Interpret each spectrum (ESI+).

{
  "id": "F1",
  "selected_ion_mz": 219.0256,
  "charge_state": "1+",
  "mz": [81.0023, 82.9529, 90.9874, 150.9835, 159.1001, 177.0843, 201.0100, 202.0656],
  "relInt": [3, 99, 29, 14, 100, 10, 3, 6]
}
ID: Likely inorganic or metal-containing ion. This scan alone may not settle the call. tR 111 s.

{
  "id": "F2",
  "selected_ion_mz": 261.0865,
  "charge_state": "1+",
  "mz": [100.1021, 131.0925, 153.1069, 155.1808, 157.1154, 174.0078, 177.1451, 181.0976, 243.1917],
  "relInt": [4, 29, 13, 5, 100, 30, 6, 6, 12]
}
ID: The ion is C8H18N2NaO4S+. This scan alone may not settle the call. tR 111 s.

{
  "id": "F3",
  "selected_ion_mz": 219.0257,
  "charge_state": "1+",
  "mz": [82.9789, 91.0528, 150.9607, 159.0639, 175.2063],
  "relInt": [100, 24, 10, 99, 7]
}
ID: Likely inorganic or metal-containing ion. This scan alone may not settle the call. tR 112 s.

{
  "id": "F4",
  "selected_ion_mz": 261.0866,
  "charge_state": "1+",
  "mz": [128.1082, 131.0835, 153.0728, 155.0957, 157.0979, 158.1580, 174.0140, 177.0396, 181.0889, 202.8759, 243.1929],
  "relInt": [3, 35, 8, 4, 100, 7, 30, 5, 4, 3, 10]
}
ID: Likely 4-(2-Hydroxyethyl)-1-piperazineethanesulfonic acid, O=S(=O)(O)CCN1CCN(CCO)CC1 (C8H18N2O4S, [M+Na]+). Likely class: Diazinanes. This scan alone may not settle the call. tR 112 s.
Structure candidates for C8H18N2O4S [M+Na]+, most likely first: 4-(2-Hydroxyethyl)-1-piperazineethanesulfonic acid, O=S(=O)(O)CCN1CCN(CCO)CC1 0.87; other 0.13
Peaks: m/z 157.0979 C7H13N2O2+ (CH5NaO2S lost)

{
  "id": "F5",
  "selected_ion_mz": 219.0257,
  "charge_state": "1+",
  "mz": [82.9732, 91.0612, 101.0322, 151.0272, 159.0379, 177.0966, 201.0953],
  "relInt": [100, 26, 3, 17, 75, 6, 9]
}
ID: Likely inorganic or metal-containing ion. This scan alone may not settle the call. tR 113 s.

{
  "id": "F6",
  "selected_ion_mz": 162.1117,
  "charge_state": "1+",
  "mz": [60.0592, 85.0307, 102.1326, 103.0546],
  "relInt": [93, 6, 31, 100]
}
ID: Tentative composition C7H16NO3+. This scan alone may not settle the call. Some main peaks are unassigned, so the spectrum may be mixed. tR 114 s.

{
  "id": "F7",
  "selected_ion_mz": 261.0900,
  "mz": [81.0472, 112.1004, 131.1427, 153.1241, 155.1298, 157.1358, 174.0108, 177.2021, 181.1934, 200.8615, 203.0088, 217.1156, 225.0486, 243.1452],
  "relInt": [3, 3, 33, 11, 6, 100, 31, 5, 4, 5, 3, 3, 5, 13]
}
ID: The ion is C8H18N2NaO4S+. This scan alone may not settle the call. Some main peaks are unassigned, so the spectrum may be mixed. tR 114 s.

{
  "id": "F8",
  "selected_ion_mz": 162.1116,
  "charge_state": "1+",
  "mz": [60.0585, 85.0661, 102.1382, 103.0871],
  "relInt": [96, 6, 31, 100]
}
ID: Tentative composition C7H16NO3+. This scan alone may not settle the call. Some main peaks are unassigned, so the spectrum may be mixed. tR 115 s.

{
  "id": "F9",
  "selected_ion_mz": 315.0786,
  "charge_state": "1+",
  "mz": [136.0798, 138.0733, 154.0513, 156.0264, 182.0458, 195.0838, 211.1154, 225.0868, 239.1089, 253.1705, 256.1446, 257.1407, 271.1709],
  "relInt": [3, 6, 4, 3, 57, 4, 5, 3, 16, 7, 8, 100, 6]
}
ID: The ion is C10H16N2NaO8+. This scan alone may not settle the call. Some main peaks are unassigned, so the spectrum may be mixed. tR 115 s.

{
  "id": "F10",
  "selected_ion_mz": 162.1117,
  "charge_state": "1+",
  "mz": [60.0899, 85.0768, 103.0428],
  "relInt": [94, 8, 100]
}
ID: Tentative composition C7H16NO3+. Some main peaks are unassigned, so the spectrum may be mixed. tR 115 s.

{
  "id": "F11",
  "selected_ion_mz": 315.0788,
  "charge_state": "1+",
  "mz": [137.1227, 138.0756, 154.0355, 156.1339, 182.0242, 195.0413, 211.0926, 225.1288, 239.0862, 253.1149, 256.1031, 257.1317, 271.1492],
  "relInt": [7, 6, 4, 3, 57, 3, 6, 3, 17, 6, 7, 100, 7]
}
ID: Tentative composition C10H16N2NaO8+. This scan alone may not settle the call. Some main peaks are unassigned, so the spectrum may be mixed. tR 116 s.

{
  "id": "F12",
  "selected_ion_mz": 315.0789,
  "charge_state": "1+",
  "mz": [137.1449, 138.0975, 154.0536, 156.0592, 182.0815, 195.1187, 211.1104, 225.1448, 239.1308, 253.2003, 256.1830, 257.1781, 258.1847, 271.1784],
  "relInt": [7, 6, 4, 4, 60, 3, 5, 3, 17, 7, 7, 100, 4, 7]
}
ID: Tentative composition C10H16N2NaO8+. This scan alone may not settle the call. Some main peaks are unassigned, so the spectrum may be mixed. tR 116 s.

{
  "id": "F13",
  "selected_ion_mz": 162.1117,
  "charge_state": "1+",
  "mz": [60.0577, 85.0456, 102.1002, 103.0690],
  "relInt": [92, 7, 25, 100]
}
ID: Tentative composition C7H16NO3+. This scan alone may not settle the call. Some main peaks are unassigned, so the spectrum may be mixed. tR 116 s.

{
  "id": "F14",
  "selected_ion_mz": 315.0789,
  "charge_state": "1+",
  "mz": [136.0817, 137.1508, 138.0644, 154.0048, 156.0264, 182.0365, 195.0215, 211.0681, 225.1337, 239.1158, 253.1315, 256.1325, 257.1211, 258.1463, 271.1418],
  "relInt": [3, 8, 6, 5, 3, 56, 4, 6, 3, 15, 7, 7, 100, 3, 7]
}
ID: Tentative composition C10H16N2NaO8+. This scan alone may not settle the call. Some main peaks are unassigned, so the spectrum may be mixed. tR 117 s.

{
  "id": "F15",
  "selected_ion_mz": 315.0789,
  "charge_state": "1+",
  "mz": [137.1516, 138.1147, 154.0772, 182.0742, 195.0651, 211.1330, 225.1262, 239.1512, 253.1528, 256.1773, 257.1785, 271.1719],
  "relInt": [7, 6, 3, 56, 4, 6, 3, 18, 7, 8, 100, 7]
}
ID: The ion is C10H16N2NaO8+. This scan alone may not settle the call. Some main peaks are unassigned, so the spectrum may be mixed. tR 118 s.

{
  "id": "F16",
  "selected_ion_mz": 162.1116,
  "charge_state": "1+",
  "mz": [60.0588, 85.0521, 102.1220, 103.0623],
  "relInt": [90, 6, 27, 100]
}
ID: Tentative composition C7H16NO3+. This scan alone may not settle the call. Some main peaks are unassigned, so the spectrum may be mixed. tR 118 s.

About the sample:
Species: Homo sapiens
MS platform: LTQ Orbitrap Velos (Thermo Scientific)
Material: maternal plasma
Study: MetaboLights MTBLS146 - GNPS Pregnancy-Induced Metabolic Phenotype Variations in Maternal Plasma
Keywords: Homo sapiens
Accession: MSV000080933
